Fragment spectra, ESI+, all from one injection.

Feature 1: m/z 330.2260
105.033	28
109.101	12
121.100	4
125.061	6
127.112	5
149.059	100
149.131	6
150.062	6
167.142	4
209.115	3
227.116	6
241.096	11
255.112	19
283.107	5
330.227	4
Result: Best ion formula, uncertain: C17H32NO5+. This scan alone may not settle the call. tR 3.9 min.
Peak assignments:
- m/z 105.033 C7H5O+
- m/z 109.101 C8H13+
- m/z 125.061 C7H9O2+
- m/z 127.112 C8H15O+
- m/z 149.059 C9H9O2+ (loss of C8H23NO3)
- m/z 149.131 C11H17+ (loss of C6H15NO5)
- m/z 330.227 precursor

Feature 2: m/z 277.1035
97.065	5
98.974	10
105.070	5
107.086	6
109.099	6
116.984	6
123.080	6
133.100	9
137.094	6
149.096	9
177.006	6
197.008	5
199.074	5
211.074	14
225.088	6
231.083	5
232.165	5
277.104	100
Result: Best ion formula, uncertain: C13H18NaO5+. tR 3.9 min.

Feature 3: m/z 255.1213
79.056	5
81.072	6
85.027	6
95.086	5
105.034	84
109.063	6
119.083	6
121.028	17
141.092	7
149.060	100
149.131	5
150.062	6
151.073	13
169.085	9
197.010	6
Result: [M+H]+ of C13H18O5, probably 2-[2-(2-hydroxyethoxy)ethoxy]ethyl benzoate, O=C(OCCOCCOCCO)c1ccccc1. tR 3.9 min.
Ranked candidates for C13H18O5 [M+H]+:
- 76% 2-[2-(2-hydroxyethoxy)ethoxy]ethyl benzoate, O=C(OCCOCCOCCO)c1ccccc1
- 24% none of these
Peak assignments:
- m/z 85.027 C4H5O2+ (loss of C9H14O3)
- m/z 95.086 C7H11+ (loss of C6H8O5)
- m/z 105.034 C7H5O+ benzoyl
- m/z 109.063 C7H9O+ (loss of C6H10O4)
- m/z 121.028 C7H5O2+ (*OC(=O)c1ccccc1)
- m/z 141.092 C8H13O2+ (loss of C5H6O3)
- m/z 149.060 C9H9O2+ (*CCOC(=O)c1ccccc1)
- m/z 169.085 C9H13O3+ (loss of C4H6O2)

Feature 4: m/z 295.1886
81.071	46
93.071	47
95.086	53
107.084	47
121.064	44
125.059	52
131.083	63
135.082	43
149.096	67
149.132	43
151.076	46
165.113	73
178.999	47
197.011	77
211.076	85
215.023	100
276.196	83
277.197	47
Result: Best ion formula, uncertain: C17H27O4+. tR 3.9 min.

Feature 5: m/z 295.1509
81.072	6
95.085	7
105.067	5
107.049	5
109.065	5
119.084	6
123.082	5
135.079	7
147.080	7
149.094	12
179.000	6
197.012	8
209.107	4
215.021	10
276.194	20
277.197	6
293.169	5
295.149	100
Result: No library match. Formula: undetermined. Mass differences fit C6H10O4 to 149.094. Fragments with one fitting formula: 95.085 C7H11+. tR 4.0 min.

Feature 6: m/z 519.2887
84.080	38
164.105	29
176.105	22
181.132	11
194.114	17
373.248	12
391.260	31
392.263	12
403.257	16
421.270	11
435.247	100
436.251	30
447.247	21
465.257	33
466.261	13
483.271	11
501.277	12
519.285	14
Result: Best ion formula, uncertain: C24H43N2O10+. tR 4.1 min.
Peak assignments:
- m/z 84.080 C5H10N+
- m/z 164.105 C10H14NO+
- m/z 181.132 C10H17N2O+
- m/z 373.248 C22H33N2O3+ (loss of C2H10O7)
- m/z 391.260 C22H35N2O4+ (loss of C2H8O6)
- m/z 403.257 C23H35N2O4+ (loss of CH8O6)
- m/z 421.270 C23H37N2O5+ (loss of CH6O5)
- m/z 435.247 C23H35N2O6+ (loss of CH8O4)
- m/z 447.247 C24H35N2O6+ (loss of H8O4)
- m/z 465.257 C24H37N2O7+ (loss of 3 H2O)
- m/z 483.271 C24H39N2O8+ (loss of 2 H2O)
- m/z 501.277 C24H41N2O9+ (loss of H2O)
- m/z 519.285 precursor

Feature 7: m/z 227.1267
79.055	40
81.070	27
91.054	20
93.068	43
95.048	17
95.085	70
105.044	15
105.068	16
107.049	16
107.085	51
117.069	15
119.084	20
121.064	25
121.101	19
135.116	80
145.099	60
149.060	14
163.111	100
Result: C12H19O4+; most likely C12H18O4 as [M+H]+. No structure assigned. This scan alone may not settle the call. tR 4.1 min.
Peak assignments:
- m/z 79.055 C6H7+ (loss of C6H12O4)
- m/z 81.070 C6H9+ (loss of C6H10O4)
- m/z 91.054 C7H7+ (loss of C5H12O4)
- m/z 93.068 C7H9+ (loss of C5H10O4)
- m/z 95.048 C6H7O+ (loss of C6H12O3)
- m/z 95.085 C7H11+ (loss of C5H8O4)
- m/z 107.049 C7H7O+ (loss of C5H12O3)
- m/z 107.085 C8H11+ (loss of C4H8O4)
- m/z 117.069 C9H9+ (loss of C3H10O4)
- m/z 121.064 C8H9O+ (loss of C4H10O3)
- m/z 121.101 C9H13+ (loss of C3H6O4)
- m/z 135.116 C10H15+ (loss of C2H4O4)
- m/z 149.060 C9H9O2+ (loss of C3H10O2)
- m/z 163.111 C11H15O+ (loss of CH2O2 + H2O)

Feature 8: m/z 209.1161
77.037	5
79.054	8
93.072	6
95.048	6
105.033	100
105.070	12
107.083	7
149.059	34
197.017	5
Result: C12H17O3+; most likely C12H16O3 as [M+H]+. No structure assigned. Class: Benzene and substituted derivatives. This scan alone may not settle the call. tR 4.2 min.
Ranked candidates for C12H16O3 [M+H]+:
- 27% 2-propoxyethyl benzoate, CCCOCCOC(=O)c1ccccc1
- 7% 2-propan-2-yloxyethyl benzoate, CC(C)OCCOC(=O)c1ccccc1
- 66% none of these
Peak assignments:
- m/z 79.054 C6H7+ (loss of C6H10O3)
- m/z 95.048 C6H7O+ (loss of C6H10O2)
- m/z 105.033 C7H5O+ (loss of C5H12O2)
- m/z 105.070 C8H9+ (loss of C4H8O3)
- m/z 149.059 C9H9O2+ (loss of C3H8O)

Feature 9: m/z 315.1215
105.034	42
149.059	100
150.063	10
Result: Tentatively Diethylene glycol dibenzoate, O=C(OCCOCCOC(=O)c1ccccc1)c1ccccc1 (C18H18O5, [M+H]+). tR 4.3 min.
Ranked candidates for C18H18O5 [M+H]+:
- 56% Diethylene glycol dibenzoate, O=C(OCCOCCOC(=O)c1ccccc1)c1ccccc1
- 44% none of these
Peak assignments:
- m/z 105.034 C7H5O+
- m/z 149.059 C9H9O2+ (loss of C9H10O3)

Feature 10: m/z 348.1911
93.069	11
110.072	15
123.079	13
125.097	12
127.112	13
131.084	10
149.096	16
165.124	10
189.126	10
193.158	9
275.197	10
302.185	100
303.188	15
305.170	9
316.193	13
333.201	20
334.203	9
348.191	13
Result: C18H26N3O4+; most likely C18H25N3O4 as [M+H]+. No structure assigned. Class: Carboxylic acids and derivatives. tR 4.3 min.
Peak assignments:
- m/z 93.069 C7H9+
- m/z 110.072 C5H8N3+
- m/z 125.097 C8H13O+
- m/z 127.112 C8H15O+
- m/z 131.084 C10H11+
- m/z 149.096 C10H13O+ (loss of C8H13N3O3)
- m/z 165.124 C6H17N2O3+ (loss of C12H9NO)
- m/z 189.126 C13H17O+ (loss of C5H9N3O3)
- m/z 193.158 C13H21O+ (loss of C5H5N3O3)
- m/z 302.185 C17H24N3O2+ (loss of CH2O2)
- m/z 348.191 precursor

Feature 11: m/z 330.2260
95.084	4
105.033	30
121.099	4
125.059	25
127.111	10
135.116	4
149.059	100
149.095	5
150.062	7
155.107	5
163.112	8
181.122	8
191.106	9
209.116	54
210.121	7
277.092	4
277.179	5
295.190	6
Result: C17H32NO5+; most likely C17H28O5 as [M+NH4]+. No structure assigned. This scan alone may not settle the call. tR 4.4 min.
Peak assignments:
- m/z 105.033 C7H5O+
- m/z 125.059 C7H9O2+
- m/z 127.111 C8H15O+
- m/z 149.059 C9H9O2+ (loss of C8H23NO3)
- m/z 149.095 C10H13O+ (loss of C7H19NO4)
- m/z 155.107 C9H15O2+ (loss of C8H17NO3)
- m/z 163.112 C11H15O+ (loss of C6H17NO4)
- m/z 181.122 C11H17O2+ (loss of C6H15NO3)
- m/z 277.179 C17H25O3+ (loss of 2 H2O + NH3)
- m/z 295.190 C17H27O4+ (loss of H2O + NH3)

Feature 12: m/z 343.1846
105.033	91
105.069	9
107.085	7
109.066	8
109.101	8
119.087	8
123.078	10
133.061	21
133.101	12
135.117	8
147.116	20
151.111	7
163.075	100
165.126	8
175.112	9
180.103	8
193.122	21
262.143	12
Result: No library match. Formula: undetermined. Fragments with one fitting formula: 135.117 C10H15+, 133.101 C10H13+, 109.101 C8H13+, 109.066 C7H9O+, 105.069 C8H9+. tR 4.4 min.

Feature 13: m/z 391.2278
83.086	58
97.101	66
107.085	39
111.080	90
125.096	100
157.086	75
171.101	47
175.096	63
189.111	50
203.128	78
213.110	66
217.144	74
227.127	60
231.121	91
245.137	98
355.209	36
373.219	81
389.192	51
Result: Best ion formula, uncertain: C19H35O8+. tR 4.4 min.
Peak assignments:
- m/z 83.086 C6H11+
- m/z 97.101 C7H13+
- m/z 107.085 C8H11+
- m/z 111.080 C7H11O+
- m/z 125.096 C8H13O+
- m/z 157.086 C8H13O3+
- m/z 171.101 C9H15O3+
- m/z 175.096 C8H15O4+
- m/z 189.111 C9H17O4+
- m/z 203.128 C10H19O4+ (loss of C9H16O4)
- m/z 213.110 C11H17O4+ (loss of C8H18O4)
- m/z 217.144 C11H21O4+ (loss of C8H14O4)
- m/z 227.127 C12H19O4+ (loss of C7H16O4)
- m/z 231.121 C11H19O5+ (loss of C8H16O3)
- m/z 245.137 C12H21O5+ (loss of C7H14O3)
- m/z 355.209 C19H31O6+ (loss of 2 H2O)
- m/z 373.219 C19H33O7+ (loss of H2O)

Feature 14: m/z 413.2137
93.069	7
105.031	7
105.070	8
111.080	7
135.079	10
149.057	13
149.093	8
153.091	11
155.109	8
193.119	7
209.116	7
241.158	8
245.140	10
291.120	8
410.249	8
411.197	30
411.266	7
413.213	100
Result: Best ion formula, uncertain: C21H33O8+. This scan alone may not settle the call. tR 4.5 min.

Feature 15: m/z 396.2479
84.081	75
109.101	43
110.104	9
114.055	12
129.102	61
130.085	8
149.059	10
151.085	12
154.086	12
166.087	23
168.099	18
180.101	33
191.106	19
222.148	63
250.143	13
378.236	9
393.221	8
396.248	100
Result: C20H34N3O5+; most likely C20H33N3O5 as [M+H]+. No structure assigned. Class: Carboxylic acids and derivatives. tR 4.5 min.
Peak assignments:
- m/z 84.081 C5H10N+
- m/z 109.101 C8H13+
- m/z 114.055 C5H8NO2+
- m/z 129.102 C6H13N2O+
- m/z 130.085 C6H12NO2+
- m/z 149.059 C9H9O2+
- m/z 154.086 C8H12NO2+
- m/z 166.087 C9H12NO2+
- m/z 180.101 C10H14NO2+
- m/z 191.106 C12H15O2+
- m/z 222.148 C13H20NO2+ (loss of C7H14N2O3)
- m/z 250.143 C14H20NO3+ (loss of C6H14N2O2)
- m/z 378.236 C20H32N3O4+ (loss of H2O)
- m/z 396.248 precursor

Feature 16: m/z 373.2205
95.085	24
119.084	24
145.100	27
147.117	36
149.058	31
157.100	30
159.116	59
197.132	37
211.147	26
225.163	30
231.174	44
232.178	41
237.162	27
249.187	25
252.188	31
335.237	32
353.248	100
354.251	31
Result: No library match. Formula: undetermined. Fragments with one fitting formula: 159.116 C12H15+, 147.117 C11H15+, 95.085 C7H11+. tR 4.5 min.

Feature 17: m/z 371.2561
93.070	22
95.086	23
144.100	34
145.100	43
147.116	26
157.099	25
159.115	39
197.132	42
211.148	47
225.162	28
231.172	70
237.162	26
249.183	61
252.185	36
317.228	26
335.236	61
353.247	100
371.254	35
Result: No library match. Formula: undetermined. Mass differences fit H2O to 353.247, 2 H2O to 335.236. Fragments with one fitting formula: 95.086 C7H11+, 93.070 C7H9+. tR 4.5 min.

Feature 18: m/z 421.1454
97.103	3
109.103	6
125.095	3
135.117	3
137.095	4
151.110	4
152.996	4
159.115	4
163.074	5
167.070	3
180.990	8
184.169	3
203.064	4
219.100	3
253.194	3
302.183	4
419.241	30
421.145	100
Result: Best ion formula, uncertain: C19H26NaO9+. This scan alone may not settle the call. tR 4.5 min.

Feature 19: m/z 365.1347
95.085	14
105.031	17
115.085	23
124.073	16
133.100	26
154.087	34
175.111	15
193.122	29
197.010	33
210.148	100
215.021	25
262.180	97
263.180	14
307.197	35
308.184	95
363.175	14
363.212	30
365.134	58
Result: Best ion formula, uncertain: C20H22NaO5+. This scan alone may not settle the call. Some main peaks are unassigned, so the spectrum may be mixed. tR 4.5 min.

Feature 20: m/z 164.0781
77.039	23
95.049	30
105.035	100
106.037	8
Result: Composition C10H11O2+; not identified further. The selected precursor is its M+1 isotope peak. tR 4.5 min.

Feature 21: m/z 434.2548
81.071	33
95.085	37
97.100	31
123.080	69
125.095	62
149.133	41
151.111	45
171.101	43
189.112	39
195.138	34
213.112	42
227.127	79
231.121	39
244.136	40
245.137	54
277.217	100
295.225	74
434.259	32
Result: C21H40NO6S+; most likely C21H39NO6S as [M+H]+. No structure assigned. This scan alone may not settle the call. tR 4.6 min.
Peak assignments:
- m/z 81.071 C6H9+
- m/z 95.085 C7H11+
- m/z 97.100 C7H13+
- m/z 123.080 C8H11O+
- m/z 125.095 C8H13O+
- m/z 149.133 C11H17+
- m/z 151.111 C10H15O+
- m/z 171.101 C9H15O3+
- m/z 189.112 C9H17O4+
- m/z 195.138 C12H19O2+
- m/z 213.112 C11H17O4+
- m/z 227.127 C12H19O4+
- m/z 244.136 C12H22NO2S+ (loss of C9H18O4)
- m/z 245.137 C12H21O5+ (loss of C9H19NOS)
- m/z 277.217 C18H29O2+ (loss of C3H11NO4S)
- m/z 295.225 C18H31O3+ (loss of C3H9NO3S)
- m/z 434.259 precursor

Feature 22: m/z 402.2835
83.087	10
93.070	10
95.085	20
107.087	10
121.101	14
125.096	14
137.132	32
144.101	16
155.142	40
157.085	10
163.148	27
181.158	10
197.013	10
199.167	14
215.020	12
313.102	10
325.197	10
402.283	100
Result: Best ion formula, uncertain: C21H40NO6+. tR 4.6 min.
Peak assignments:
- m/z 93.070 C7H9+
- m/z 95.085 C7H11+
- m/z 121.101 C9H13+
- m/z 125.096 C8H13O+
- m/z 137.132 C10H17+
- m/z 144.101 C7H14NO2+
- m/z 155.142 C10H19O+
- m/z 157.085 C8H13O3+
- m/z 163.148 C12H19+
- m/z 181.158 C12H21O+
- m/z 402.283 precursor

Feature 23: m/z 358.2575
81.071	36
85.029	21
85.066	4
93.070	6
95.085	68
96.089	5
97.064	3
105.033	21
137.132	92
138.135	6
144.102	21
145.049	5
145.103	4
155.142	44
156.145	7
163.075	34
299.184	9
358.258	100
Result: C19H36NO5+; most likely C19H35NO5 as [M+H]+. No structure assigned. tR 4.7 min.
Peak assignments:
- m/z 81.071 C6H9+
- m/z 85.029 C4H5O2+
- m/z 85.066 C5H9O+
- m/z 93.070 C7H9+
- m/z 95.085 C7H11+
- m/z 105.033 C7H5O+
- m/z 137.132 C10H17+
- m/z 144.102 C7H14NO2+
- m/z 145.049 C6H9O4+
- m/z 155.142 C10H19O+
- m/z 163.075 C10H11O2+ (loss of C9H25NO3)
- m/z 299.184 C16H27O5+ (loss of C3H9N)
- m/z 358.258 precursor

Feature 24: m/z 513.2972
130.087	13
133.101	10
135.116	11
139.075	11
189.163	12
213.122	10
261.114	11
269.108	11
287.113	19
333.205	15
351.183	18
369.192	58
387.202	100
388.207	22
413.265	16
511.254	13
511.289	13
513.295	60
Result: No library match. Formula: undetermined. Fragments with one fitting formula: 133.101 C10H13+, 130.087 C6H12NO2+. tR 4.7 min.

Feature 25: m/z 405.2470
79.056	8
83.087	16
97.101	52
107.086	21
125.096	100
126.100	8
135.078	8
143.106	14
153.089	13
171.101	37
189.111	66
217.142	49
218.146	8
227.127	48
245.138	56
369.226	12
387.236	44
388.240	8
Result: Best ion formula, uncertain: C20H37O8+. tR 4.7 min.
Peak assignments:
- m/z 97.101 C7H13+
- m/z 107.086 C8H11+
- m/z 125.096 C8H13O+
- m/z 143.106 C8H15O2+
- m/z 171.101 C9H15O3+
- m/z 189.111 C9H17O4+
- m/z 217.142 C11H21O4+ (loss of C9H16O4)
- m/z 227.127 C12H19O4+ (loss of C8H18O4)
- m/z 245.138 C12H21O5+ (loss of C8H16O3)
- m/z 369.226 C20H33O6+ (loss of 2 H2O)
- m/z 387.236 C20H35O7+ (loss of H2O)

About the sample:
Source: Homo sapiens
Instrument: maXis
Preparation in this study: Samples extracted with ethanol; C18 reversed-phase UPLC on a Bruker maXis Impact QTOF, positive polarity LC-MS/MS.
Run details: method: C18 RP-UPLC maXis Impact positive mode; material: feces; clinical group: healthy late preterm infant
